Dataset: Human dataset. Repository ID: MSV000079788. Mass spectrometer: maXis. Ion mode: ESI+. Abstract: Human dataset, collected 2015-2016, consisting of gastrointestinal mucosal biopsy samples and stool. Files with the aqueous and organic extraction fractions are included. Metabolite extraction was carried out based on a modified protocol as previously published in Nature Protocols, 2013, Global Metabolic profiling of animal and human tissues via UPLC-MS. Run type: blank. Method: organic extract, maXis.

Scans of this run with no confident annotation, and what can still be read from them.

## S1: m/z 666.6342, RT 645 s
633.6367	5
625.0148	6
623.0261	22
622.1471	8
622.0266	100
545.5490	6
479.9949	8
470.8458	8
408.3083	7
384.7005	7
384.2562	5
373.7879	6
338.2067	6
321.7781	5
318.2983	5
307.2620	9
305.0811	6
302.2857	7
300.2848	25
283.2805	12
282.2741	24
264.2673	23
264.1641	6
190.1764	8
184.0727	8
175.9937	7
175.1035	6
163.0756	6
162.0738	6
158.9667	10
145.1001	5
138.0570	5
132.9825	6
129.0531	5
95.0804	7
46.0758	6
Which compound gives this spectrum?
Ion formula probably C42H84NO4+. Some main peaks are unassigned, so the spectrum may be mixed.

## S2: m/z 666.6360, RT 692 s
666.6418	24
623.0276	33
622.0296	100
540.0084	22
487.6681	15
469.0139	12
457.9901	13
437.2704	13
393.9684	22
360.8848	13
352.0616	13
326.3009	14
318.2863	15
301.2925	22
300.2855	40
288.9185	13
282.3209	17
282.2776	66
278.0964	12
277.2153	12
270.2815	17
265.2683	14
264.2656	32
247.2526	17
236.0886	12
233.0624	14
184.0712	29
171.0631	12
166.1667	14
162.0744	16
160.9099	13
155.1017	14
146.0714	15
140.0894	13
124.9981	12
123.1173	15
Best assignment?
Ion formula probably C42H84NO4+. Some main peaks are unassigned, so the spectrum may be mixed.

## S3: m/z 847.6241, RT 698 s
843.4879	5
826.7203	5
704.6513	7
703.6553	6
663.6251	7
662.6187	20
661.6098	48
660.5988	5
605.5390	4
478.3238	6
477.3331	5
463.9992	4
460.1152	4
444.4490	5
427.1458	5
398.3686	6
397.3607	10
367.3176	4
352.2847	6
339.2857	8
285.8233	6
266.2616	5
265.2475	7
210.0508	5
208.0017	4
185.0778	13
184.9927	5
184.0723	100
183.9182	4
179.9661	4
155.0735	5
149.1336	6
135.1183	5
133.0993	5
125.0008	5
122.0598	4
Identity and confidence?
Likely the lipid PS 40:1 (C46H88NO10P, [M+H]+). What was isolated is the M+1 isotope of that ion.

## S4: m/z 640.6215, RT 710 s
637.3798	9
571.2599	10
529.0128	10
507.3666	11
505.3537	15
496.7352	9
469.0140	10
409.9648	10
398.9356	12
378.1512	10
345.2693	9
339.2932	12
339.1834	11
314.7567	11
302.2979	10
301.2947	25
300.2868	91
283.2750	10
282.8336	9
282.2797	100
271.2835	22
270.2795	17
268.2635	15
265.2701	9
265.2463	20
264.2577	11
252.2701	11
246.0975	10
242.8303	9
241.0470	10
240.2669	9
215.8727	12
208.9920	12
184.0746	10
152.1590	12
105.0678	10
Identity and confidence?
Likely the lipid Cer 40:0;O3 (C40H81NO4, [M+H]+).
Peak assignments: 240.2669 = C16H34N+ | 268.2635 = C17H34NO+ | 270.2795 = C17H36NO+ | 282.2797 = C18H36NO+ | 300.2868 = C18H38NO2+
